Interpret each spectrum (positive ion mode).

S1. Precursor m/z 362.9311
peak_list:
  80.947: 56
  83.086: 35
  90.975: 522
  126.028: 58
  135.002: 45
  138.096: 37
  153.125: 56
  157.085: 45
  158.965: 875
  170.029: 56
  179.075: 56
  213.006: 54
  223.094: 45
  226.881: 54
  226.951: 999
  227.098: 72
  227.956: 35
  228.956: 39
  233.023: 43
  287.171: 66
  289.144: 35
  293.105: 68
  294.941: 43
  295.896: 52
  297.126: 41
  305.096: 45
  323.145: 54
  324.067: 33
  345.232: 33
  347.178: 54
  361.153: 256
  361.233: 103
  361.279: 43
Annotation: Likely inorganic or metal-containing ion. RT 10.2 min.

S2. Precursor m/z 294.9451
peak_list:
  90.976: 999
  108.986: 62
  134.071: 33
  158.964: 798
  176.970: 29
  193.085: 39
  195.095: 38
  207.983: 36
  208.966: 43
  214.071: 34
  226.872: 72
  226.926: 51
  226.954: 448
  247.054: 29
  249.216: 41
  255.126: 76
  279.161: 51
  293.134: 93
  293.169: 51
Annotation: Likely inorganic or metal-containing ion. RT 10.2 min.

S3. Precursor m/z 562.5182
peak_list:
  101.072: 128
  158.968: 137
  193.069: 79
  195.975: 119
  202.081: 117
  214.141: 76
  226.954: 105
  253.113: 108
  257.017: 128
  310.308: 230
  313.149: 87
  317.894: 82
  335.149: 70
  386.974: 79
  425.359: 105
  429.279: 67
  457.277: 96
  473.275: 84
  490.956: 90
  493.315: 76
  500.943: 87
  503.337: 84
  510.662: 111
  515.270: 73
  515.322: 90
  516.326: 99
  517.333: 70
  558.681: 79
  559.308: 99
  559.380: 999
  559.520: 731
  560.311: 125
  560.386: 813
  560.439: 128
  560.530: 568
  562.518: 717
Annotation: Best ion formula, uncertain: C36H68NO3+. This scan alone may not settle the call. Much of the strong signal is not assigned to this ion. RT 10.0 min.

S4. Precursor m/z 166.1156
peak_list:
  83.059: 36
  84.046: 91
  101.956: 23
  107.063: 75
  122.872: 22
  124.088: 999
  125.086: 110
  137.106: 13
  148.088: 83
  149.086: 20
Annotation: C8H13N4+; most likely C8H12N4 as [M+H]+. No structure assigned. The selected precursor is its M+1 isotope peak. RT 9.8 min.

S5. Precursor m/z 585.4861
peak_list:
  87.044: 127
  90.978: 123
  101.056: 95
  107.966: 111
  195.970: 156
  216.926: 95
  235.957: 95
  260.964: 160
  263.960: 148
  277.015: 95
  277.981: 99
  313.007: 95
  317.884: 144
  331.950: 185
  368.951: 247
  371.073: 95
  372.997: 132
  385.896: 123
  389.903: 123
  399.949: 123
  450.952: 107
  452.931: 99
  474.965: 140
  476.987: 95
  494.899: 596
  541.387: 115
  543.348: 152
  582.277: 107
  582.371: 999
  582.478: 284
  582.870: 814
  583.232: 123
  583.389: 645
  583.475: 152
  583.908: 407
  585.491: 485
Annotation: Best ion formula, uncertain: C36H66NaO4+. This scan alone may not settle the call. Much of the strong signal is not assigned to this ion. RT 10.1 min.

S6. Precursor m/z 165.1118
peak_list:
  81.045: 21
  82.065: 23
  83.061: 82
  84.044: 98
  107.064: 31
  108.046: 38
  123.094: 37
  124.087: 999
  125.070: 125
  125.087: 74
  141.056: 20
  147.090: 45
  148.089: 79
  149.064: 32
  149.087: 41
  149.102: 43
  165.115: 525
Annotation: Small ions: 83.061 C4H7N2+. RT 9.9 min.

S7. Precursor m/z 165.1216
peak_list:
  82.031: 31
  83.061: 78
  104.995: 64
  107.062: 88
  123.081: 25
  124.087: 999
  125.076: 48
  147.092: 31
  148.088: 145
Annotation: C9H14N3+; most likely C9H13N3 as [M+H]+. No structure assigned. The selected precursor is its M+1 isotope peak. RT 9.8 min.

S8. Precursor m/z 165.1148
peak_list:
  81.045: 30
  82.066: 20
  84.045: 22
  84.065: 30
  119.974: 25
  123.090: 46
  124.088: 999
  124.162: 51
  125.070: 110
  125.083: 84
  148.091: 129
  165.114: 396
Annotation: Ranked ion formulas (unconfirmed): C8H13N4+ (score 0.45, explains 50%). RT 10.1 min.

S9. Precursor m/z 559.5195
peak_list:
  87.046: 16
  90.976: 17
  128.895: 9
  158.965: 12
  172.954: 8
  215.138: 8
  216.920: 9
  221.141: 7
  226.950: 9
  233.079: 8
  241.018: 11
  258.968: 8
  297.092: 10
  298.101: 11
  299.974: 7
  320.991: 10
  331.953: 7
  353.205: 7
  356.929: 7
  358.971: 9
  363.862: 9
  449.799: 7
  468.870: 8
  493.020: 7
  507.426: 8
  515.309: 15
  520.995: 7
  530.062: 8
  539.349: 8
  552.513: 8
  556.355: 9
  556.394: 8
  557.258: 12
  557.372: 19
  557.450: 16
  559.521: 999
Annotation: Best ion formula, uncertain: C34H68N2NaO2+. This ion alone may not settle the call. RT 10.3 min.

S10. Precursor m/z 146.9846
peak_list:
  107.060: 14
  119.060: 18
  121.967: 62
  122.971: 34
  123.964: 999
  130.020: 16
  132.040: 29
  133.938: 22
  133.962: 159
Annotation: Likely inorganic or metal-containing ion. RT 10.3 min.

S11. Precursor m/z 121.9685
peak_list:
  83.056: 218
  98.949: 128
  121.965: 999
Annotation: Likely inorganic or metal-containing ion. This scan alone may not settle the call. RT 9.9 min.

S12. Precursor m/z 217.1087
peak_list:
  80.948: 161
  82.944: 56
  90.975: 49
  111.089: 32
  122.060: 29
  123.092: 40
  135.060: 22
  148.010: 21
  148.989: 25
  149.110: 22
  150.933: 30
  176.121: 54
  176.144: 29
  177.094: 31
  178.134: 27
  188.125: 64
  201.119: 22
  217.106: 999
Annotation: Likely inorganic or metal-containing ion. This scan alone may not settle the call. RT 10.1 min.

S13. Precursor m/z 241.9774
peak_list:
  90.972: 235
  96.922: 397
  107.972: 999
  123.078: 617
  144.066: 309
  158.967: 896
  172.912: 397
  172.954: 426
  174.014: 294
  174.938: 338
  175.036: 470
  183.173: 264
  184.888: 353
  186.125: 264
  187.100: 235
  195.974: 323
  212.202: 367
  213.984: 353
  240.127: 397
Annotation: Best ion formula, uncertain: C10H6Cl2NO2+. This scan alone may not settle the call. RT 10.0 min.

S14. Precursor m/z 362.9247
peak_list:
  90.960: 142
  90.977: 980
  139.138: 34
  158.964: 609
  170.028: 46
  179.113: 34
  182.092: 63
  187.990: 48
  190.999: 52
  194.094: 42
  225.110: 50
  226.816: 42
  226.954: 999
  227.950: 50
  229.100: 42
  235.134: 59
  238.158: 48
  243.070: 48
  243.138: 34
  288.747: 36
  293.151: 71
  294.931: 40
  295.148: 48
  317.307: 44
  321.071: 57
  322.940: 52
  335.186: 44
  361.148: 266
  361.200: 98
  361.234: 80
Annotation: Likely inorganic or metal-containing ion. RT 9.8 min.

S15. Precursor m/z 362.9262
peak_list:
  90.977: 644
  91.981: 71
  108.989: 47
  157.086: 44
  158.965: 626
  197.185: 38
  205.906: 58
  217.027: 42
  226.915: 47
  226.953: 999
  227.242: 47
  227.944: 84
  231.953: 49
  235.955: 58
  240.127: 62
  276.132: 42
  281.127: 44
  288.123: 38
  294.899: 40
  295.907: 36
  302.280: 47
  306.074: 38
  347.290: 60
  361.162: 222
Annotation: Likely inorganic or metal-containing ion. RT 10.2 min.

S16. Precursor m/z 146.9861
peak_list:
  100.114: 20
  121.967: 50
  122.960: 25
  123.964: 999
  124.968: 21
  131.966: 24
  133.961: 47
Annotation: Likely inorganic or metal-containing ion. RT 10.0 min.

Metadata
Source: Homo sapiens
Instrument: impact
Clinical group: healthy
Material: feces
Time: day 24
Extract: ethanol-water (9:1)
Method: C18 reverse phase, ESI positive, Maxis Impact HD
Dataset: Malawi Legume Study
Keywords: Stool, metabolomics
Accession: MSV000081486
